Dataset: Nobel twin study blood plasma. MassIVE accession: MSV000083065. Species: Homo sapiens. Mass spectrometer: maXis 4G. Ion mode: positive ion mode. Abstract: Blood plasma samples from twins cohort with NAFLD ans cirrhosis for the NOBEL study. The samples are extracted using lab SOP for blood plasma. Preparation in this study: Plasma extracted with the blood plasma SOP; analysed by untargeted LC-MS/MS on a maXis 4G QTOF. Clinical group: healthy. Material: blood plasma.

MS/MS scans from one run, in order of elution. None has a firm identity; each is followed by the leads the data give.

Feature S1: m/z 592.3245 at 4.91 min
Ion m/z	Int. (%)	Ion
86.097	11
88.031	3
104.108	28	C5H14NO+
124.998	5
126.026	3
179.143	3
183.146	3
184.074	100
185.076	6
185.164	2
258.105	3
289.804	3
300.934	2
311.148	3
355.277	3
382.170	3
384.878	3
396.218	2
398.190	5
409.253	5
426.250	2
436.206	3
438.227	3
471.129	2
492.075	2
540.323	3
551.442	3
558.318	3
572.287	4
574.312	3
575.320	3
576.324	4
577.346	2
578.355	9
590.307	6
592.322	15	C28H51NO10P+ precursor
-> Likely formula C28H50NO10P ([M+H]+, ion C28H51NO10P+).
Candidates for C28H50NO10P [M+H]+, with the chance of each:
2-(prostaglandin E2)-glycero-3-phosphocholine, CCCCCC(O)C=CC1C(O)CC(=O)C1CC=CCCCC(=O)OC(CO)COP(=O)([O-])OCC[N+](C)(C)C, p=30%
2-(prostaglandin H2)-glycero-3-phosphocholine, CCCCCC(O)C=CC1C2CC(OO2)C1CC=CCCCC(=O)OC(CO)COP(=O)([O-])OCC[N+](C)(C)C, p=30%
something else, p=40%

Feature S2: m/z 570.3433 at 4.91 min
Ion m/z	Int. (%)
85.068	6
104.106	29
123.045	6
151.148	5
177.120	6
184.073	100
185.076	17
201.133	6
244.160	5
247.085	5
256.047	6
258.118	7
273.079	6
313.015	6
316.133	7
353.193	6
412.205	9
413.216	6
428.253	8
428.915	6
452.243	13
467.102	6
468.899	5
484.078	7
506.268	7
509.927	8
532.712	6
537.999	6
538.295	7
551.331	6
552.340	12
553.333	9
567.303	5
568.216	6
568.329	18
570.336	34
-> Low-mass fragments fit 151.148 C11H19+, 104.106 C5H14NO+.

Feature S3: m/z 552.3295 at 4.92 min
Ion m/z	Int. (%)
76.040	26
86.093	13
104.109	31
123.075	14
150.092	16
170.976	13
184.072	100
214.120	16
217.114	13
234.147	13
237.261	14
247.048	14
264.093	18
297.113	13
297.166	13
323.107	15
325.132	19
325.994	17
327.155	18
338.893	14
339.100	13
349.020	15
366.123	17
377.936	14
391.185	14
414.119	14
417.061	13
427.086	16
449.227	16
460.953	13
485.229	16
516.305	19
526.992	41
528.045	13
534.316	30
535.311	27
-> Composition C26H51NO9P+; not identified further. A better scan would help confirm this.

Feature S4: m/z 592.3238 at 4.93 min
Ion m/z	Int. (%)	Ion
86.096	6	C5H12N+
93.070	7	C7H9+
104.106	43	C5H14NO+
114.060	3
125.000	19	C2H6O4P+
151.076	3
184.074	100
185.080	11
186.127	4
202.078	4
214.164	3
218.162	3
251.116	3
280.092	4
316.199	3
319.149	6	C25H19+
327.044	3
376.220	3
396.174	3
398.199	3
438.228	3
491.790	4
499.254	5
522.284	4
533.261	3
548.345	3
556.300	4
561.349	4
572.305	4
574.316	9	C28H49NO9P+ (loss of H2O)
575.333	4
576.335	12
578.345	6
589.334	4
590.304	12
592.329	15	C28H51NO10P+ precursor
-> Likely formula C28H50NO10P ([M+H]+, ion C28H51NO10P+).
Candidates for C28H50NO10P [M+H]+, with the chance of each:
2-(prostaglandin H2)-glycero-3-phosphocholine, CCCCCC(O)C=CC1C2CC(OO2)C1CC=CCCCC(=O)OC(CO)COP(=O)([O-])OCC[N+](C)(C)C, p=39%
2-(prostaglandin E2)-glycero-3-phosphocholine, CCCCCC(O)C=CC1C(O)CC(=O)C1CC=CCCCC(=O)OC(CO)COP(=O)([O-])OCC[N+](C)(C)C, p=29%
something else, p=32%

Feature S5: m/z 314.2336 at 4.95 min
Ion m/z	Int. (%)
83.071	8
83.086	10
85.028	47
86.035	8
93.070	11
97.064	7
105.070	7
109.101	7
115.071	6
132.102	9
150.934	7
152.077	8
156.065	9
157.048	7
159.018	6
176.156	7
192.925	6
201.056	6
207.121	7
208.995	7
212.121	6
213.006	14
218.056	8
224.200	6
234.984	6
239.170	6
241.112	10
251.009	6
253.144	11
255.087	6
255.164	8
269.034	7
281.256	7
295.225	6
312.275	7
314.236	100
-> Low-mass fragments fit 156.065 C7H10NO3+, 132.102 C6H14NO2+, 109.101 C8H13+, 105.070 C8H9+, 93.070 C7H9+, 83.086 C6H11+.

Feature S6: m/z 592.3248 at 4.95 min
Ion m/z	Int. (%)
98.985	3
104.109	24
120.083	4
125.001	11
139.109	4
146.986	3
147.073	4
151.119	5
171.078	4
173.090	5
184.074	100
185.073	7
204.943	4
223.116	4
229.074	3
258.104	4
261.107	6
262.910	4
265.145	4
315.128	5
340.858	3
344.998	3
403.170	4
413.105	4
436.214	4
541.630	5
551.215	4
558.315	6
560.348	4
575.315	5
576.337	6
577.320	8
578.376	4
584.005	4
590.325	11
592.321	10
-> Likely formula C28H50NO10P ([M+H]+, ion C28H51NO10P+). Class: Fatty Acyls.
Candidates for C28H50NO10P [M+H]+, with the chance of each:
2-(prostaglandin H2)-glycero-3-phosphocholine, CCCCCC(O)C=CC1C2CC(OO2)C1CC=CCCCC(=O)OC(CO)COP(=O)([O-])OCC[N+](C)(C)C, p=39%
2-(prostaglandin E2)-glycero-3-phosphocholine, CCCCCC(O)C=CC1C(O)CC(=O)C1CC=CCCCC(=O)OC(CO)COP(=O)([O-])OCC[N+](C)(C)C, p=34%
something else, p=27%

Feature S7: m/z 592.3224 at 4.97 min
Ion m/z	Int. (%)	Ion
81.071	3
86.096	13	C5H12N+
104.108	34	C5H14NO+
121.100	4
125.001	14
176.899	4
184.074	100
185.079	12
253.071	4
258.098	4
258.238	4
308.143	4
352.195	4
355.126	5
367.106	4
369.183	5	C19H30O5P+
375.189	4
380.184	4
388.191	4
398.197	4
435.128	4
444.357	4
478.209	4
479.259	5
484.992	5
515.190	4
533.242	6
558.341	5
560.336	5
566.364	4
572.303	4
575.310	4
576.324	6
578.348	6
590.311	19
592.326	24	C28H51NO10P+ precursor
-> Likely formula C28H50NO10P ([M+H]+, ion C28H51NO10P+). A better scan would help confirm this.
Candidates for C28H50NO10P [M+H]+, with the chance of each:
2-(prostaglandin H2)-glycero-3-phosphocholine, CCCCCC(O)C=CC1C2CC(OO2)C1CC=CCCCC(=O)OC(CO)COP(=O)([O-])OCC[N+](C)(C)C, p=28%
2-(prostaglandin E2)-glycero-3-phosphocholine, CCCCCC(O)C=CC1C(O)CC(=O)C1CC=CCCCC(=O)OC(CO)COP(=O)([O-])OCC[N+](C)(C)C, p=24%
something else, p=48%

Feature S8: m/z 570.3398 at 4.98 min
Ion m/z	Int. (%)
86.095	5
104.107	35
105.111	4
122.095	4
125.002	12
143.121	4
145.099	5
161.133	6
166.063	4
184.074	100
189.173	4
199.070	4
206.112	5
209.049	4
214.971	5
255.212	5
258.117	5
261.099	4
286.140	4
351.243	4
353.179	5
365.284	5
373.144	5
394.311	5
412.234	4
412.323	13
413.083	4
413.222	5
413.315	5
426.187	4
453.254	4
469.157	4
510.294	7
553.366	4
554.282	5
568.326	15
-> Low-mass fragments fit 161.133 C12H17+, 104.107 C5H14NO+.

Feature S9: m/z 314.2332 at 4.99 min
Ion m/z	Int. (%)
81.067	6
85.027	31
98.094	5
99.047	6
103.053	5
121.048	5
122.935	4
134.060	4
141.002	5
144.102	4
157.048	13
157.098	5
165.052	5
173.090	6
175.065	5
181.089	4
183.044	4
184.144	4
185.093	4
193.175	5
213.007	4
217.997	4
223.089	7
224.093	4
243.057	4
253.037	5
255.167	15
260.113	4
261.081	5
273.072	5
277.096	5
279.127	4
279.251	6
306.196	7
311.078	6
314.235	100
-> Low-mass fragments fit 144.102 C7H14NO2+.

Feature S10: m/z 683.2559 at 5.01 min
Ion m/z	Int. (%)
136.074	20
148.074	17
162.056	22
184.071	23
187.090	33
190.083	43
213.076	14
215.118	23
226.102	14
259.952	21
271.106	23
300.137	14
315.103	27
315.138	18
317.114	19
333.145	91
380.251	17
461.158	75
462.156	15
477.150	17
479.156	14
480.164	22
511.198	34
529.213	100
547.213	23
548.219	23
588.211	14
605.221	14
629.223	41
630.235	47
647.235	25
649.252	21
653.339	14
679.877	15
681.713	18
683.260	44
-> Mass differences fit 2 H2O to 647.235, 3 H2O to 629.223.

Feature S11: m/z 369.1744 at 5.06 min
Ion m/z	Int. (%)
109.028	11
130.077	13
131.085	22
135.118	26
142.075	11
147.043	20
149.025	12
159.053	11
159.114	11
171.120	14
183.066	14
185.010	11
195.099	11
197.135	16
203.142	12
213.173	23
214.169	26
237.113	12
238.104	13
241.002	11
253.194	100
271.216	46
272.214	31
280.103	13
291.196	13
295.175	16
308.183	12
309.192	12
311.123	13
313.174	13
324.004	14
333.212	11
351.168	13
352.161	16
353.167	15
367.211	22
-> Composition C19H29O5S+; not identified further. A better scan would help confirm this. Much of the strong signal is not assigned to this ion.

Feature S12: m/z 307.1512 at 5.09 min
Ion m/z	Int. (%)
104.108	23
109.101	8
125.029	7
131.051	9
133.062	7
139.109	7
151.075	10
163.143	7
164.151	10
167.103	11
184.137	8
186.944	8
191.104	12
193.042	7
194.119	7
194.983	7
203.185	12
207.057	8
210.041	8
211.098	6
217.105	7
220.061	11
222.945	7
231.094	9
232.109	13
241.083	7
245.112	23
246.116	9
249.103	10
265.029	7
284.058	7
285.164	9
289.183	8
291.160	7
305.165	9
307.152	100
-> Low-mass fragments fit 109.101 C8H13+.

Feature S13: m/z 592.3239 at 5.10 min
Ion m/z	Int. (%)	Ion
87.101	9
104.108	30	C5H14NO+
125.000	11	C2H6O4P+
155.082	7	C5H16O3P+
180.977	5
183.112	5
184.073	100
185.076	13
193.122	7	C12H17O2+
250.109	6
253.143	5	C14H21O4+
276.813	7
286.195	5
303.345	5
319.009	5
364.422	6
373.955	9
398.256	8
408.146	6
419.150	5
425.226	5
430.248	6
446.787	5
467.105	5
481.209	7
489.713	5
517.242	6
517.793	5
548.162	5
563.274	6
571.282	5
574.331	6
576.338	7
589.599	7
590.316	34
592.331	46	C28H51NO10P+ precursor
-> Best ion formula, uncertain: C28H51NO10P+.
Candidates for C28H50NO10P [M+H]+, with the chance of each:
2-(prostaglandin H2)-glycero-3-phosphocholine, CCCCCC(O)C=CC1C2CC(OO2)C1CC=CCCCC(=O)OC(CO)COP(=O)([O-])OCC[N+](C)(C)C, p=39%
2-(prostaglandin E2)-glycero-3-phosphocholine, CCCCCC(O)C=CC1C(O)CC(=O)C1CC=CCCCC(=O)OC(CO)COP(=O)([O-])OCC[N+](C)(C)C, p=16%
something else, p=45%

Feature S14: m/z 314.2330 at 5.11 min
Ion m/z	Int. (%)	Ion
77.006	1
85.028	32	C4H5O2+
86.033	2
94.032	1
104.108	1
135.117	2	C10H15+
144.104	1
153.127	2	C10H17O+
167.073	1
171.117	1
171.140	1
187.135	1
211.147	1
219.145	1
222.071	1
240.089	1
255.161	9
255.208	1
256.161	3
256.262	1
271.044	1
295.075	1
297.119	1
298.179	1
312.189	1
314.234	100	C17H32NO4+ precursor
-> Composition C17H32NO4+; not identified further. A better scan would help confirm this.

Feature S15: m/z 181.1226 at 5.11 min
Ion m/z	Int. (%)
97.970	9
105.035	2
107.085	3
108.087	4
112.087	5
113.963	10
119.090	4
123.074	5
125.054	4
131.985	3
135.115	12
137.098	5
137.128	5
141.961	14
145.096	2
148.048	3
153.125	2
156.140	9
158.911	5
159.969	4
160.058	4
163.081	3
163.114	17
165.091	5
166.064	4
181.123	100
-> Likely formula C11H16O2 ([M+H]+, ion C11H17O2+).

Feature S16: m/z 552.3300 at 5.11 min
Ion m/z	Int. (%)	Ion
104.108	13	C5H14NO+
124.999	17	C2H6O4P+
184.073	100
185.078	11
195.102	5	C11H15O3+
199.009	4
210.869	5
213.069	4	C17H9+
216.067	4
230.100	4
253.974	4
258.125	6	C12H21NO3P+
276.992	5
277.033	7
297.092	7
313.069	5	C10H18O9P+
340.228	6
373.232	4
404.156	5
423.242	4
434.102	6
439.148	6
470.938	4
484.170	5
502.717	6
517.177	4
517.247	4
521.206	5
528.455	5
534.275	6
534.324	14
535.301	5	C26H48O9P+ (loss of NH3)
543.249	4
549.258	5
550.293	5
552.330	70	C26H51NO9P+ precursor
-> Best ion formula, uncertain: C26H51NO9P+.
